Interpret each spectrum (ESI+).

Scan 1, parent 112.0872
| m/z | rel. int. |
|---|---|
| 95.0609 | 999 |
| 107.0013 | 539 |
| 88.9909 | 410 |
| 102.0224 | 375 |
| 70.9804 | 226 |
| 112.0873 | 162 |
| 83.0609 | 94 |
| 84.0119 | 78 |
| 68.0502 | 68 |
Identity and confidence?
[M+H]+ of C5H9N3; best candidate, uncertain: Histamine, NCCc1c[nH]cn1. Much of the strong signal is not assigned to this ion. The spectrum may be mixed. Elutes at 44 s. Collision energy 40.

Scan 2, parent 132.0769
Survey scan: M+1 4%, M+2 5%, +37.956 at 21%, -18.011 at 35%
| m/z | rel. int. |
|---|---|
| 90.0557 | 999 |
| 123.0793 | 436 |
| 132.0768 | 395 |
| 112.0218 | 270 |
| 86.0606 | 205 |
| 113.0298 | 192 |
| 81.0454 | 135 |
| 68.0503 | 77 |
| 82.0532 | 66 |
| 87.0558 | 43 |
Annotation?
[M+H]+ of C4H9N3O2, probably Creatine, CN(CC(=O)O)C(=N)N. Elutes at 46 s. Collision energy 40.

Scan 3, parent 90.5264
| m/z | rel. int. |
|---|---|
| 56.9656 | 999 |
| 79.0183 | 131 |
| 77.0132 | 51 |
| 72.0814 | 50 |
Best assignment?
No annotation. The spectrum may be mixed. Elutes at 46 s. Collision energy 40.

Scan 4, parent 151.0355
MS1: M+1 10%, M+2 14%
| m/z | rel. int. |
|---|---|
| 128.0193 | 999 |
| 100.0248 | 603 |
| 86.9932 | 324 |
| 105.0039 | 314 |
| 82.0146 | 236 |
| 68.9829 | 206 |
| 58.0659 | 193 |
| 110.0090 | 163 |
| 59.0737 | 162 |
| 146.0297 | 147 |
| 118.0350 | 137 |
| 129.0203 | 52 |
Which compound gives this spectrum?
Likely magnesium adduct ion: MgC5H7N2O2+. Estimated probability 0.79. Elutes at 46 s. Collision energy 40.

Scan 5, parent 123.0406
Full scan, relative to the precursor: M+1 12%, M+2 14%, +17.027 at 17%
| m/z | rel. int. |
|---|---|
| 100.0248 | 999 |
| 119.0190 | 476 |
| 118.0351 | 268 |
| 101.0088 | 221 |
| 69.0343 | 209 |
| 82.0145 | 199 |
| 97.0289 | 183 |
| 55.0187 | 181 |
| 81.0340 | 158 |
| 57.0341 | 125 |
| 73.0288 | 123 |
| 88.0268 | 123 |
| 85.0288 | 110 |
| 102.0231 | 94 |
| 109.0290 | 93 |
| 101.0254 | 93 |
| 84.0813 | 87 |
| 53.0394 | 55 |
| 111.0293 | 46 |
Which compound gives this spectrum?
Likely magnesium adduct ion: MgC4H7N2O+. Estimated probability 0.72. Elutes at 46 s. Collision energy 40.

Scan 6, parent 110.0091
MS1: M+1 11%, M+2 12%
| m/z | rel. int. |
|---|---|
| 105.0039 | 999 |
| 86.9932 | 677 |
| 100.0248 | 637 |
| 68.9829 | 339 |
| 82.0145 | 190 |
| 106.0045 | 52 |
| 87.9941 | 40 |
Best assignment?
Likely magnesium adduct ion: MgC3H4NO2+. Estimated probability 0.96. Elutes at 47 s. Collision energy 40.

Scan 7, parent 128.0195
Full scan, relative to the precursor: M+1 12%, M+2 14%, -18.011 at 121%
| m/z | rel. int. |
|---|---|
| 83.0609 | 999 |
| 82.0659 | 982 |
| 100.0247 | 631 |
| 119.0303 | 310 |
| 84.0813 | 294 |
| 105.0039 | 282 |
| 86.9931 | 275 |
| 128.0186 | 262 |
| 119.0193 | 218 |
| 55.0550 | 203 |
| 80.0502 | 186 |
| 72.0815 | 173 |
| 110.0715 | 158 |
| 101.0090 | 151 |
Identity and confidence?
Likely magnesium adduct ion: MgC3H6NO3+. Estimated probability 0.66. Elutes at 47 s. Collision energy 40.

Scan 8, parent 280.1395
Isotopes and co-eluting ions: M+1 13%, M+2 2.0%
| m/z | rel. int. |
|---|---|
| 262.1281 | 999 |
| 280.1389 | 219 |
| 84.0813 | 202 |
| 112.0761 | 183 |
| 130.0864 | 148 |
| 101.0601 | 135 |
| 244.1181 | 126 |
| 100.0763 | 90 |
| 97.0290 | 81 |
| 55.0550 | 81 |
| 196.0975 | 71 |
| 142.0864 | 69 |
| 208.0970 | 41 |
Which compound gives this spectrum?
Ion C11H22NO7+, likely [M+H]+ of C11H21NO7; structure open. Elutes at 48 s. Collision energy 40.

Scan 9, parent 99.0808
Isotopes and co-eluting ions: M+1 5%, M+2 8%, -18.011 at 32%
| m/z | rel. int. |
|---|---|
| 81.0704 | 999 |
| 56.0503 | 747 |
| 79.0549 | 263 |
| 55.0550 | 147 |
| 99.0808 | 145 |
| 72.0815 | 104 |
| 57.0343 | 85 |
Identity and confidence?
Ion C6H11O+, likely [M+H]+ of C6H10O; structure open. Estimated probability 0.72. Elutes at 49 s. Collision energy 40.
Assigned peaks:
99.0808 = precursor
81.0704 = C6H9+ (H2O lost)
57.0343 = C3H5O+ (C3H6 lost)
55.0550 = C4H7+ (C2H4O lost)
Ranked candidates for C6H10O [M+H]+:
Mesityl oxide, CC(=O)C=C(C)C (14%)
4-hexen-3-one, CC=CC(=O)CC (4%)
3-methylcyclopentanone, CC1CCC(=O)C1 (4%)
Cyclohexanone, O=C1CCCCC1 (4%)
none of these (74%)

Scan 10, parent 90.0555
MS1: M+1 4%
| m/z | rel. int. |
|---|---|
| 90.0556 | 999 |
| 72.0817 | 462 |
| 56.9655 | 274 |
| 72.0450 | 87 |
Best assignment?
Ion C3H8NO2+, likely [M+H]+ of C3H7NO2; structure open. Elutes at 51 s. Collision energy 40.

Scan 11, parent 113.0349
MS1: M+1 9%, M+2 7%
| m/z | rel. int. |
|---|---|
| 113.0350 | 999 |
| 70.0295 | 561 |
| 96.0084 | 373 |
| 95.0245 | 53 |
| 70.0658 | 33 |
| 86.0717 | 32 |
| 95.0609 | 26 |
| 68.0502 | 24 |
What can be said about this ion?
[M+H]+ of C4H4N2O2; best candidate, uncertain: Uracil, O=c1cc[nH]c(=O)[nH]1. Estimated probability 0.60. Elutes at 52 s. Collision energy 40.
Assigned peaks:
113.0350 = precursor
96.0084 = C4H2NO2+ (NH3 lost)
95.0245 = C4H3N2O+ (H2O lost)
70.0295 = C3H4NO+ (HNCO lost)
Ranked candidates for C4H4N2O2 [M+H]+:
Uracil, O=c1cc[nH]c(=O)[nH]1 (60%)
none of these (40%)

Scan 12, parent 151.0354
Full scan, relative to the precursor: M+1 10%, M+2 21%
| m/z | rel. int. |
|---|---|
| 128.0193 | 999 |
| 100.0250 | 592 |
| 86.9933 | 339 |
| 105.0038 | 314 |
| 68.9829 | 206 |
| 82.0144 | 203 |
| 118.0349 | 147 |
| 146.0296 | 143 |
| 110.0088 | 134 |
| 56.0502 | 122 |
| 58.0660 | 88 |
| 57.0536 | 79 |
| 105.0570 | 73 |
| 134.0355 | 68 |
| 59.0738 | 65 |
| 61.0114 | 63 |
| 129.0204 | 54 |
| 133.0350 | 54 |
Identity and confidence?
Likely magnesium adduct ion: MgC5H7N2O2+. Estimated probability 0.79. Elutes at 53 s. Collision energy 40.

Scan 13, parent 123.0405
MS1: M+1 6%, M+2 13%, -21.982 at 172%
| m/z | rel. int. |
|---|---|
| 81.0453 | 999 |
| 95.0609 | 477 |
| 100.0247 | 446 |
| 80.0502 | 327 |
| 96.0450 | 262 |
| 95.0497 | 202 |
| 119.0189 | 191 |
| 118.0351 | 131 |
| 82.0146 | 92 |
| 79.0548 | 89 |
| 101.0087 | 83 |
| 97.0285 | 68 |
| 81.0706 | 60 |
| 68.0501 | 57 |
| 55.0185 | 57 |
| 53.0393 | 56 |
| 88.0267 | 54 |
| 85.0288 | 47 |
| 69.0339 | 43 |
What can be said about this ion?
Likely magnesium adduct ion: MgC4H7N2O+. A better scan would help confirm this. Estimated probability 0.71. Elutes at 53 s. Collision energy 40.

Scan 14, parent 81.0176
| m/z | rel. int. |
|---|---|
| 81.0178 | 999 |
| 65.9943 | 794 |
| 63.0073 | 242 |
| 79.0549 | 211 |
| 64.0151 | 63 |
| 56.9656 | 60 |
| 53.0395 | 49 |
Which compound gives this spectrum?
Losses from the precursor: H2O to 63.0073. The spectrum may be mixed. Elutes at 53 s. Collision energy 40.

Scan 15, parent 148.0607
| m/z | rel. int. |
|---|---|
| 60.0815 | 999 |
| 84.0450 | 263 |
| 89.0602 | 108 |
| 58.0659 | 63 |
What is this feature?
[M+H]+ of C5H9NO4, probably glutamic acid, NC(CCC(=O)O)C(=O)O. Class: Carboxylic acids and derivatives. Estimated probability 0.88. The spectrum may be mixed. Elutes at 53 s. Collision energy 40.
Assigned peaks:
89.0602 = C4H9O2+ (CHNO2 lost)
84.0450 = C4H6NO+ (CH2O2 + H2O lost)
60.0815 = C3H10N+ (C2O4 lost)
58.0659 = C3H8N+ (C2H2O4 lost)
Ranked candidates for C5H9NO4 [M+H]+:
glutamic acid, NC(CCC(=O)O)C(=O)O (88%)
none of these (12%)

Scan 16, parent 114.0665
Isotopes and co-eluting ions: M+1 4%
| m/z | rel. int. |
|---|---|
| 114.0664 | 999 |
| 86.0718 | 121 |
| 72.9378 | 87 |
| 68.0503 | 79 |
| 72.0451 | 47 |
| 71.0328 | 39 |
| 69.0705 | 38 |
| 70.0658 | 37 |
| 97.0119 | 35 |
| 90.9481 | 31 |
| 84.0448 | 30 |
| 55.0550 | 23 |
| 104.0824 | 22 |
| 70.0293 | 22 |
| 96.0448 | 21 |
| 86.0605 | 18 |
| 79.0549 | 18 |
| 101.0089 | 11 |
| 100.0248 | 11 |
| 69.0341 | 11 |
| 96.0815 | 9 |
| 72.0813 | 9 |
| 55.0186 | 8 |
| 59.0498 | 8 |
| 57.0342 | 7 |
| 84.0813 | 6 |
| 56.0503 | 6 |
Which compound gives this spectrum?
[M+H]+ of C4H7N3O; best candidate, uncertain: Creatinine, CN1CC(=O)NC1=N. Elutes at 54 s. Collision energy 40.

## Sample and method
Species: Mus musculus
Mass spectrometer: ABI Sciex 5600 TripleTOF
Treatment: ovariectomy plus saline injection
Material: Feces
Sample: sample source: feces; chromatography: Reversed phase; ACQUITY UPLC BEH C18 (100 x 2.1mm,1.7um)
Project: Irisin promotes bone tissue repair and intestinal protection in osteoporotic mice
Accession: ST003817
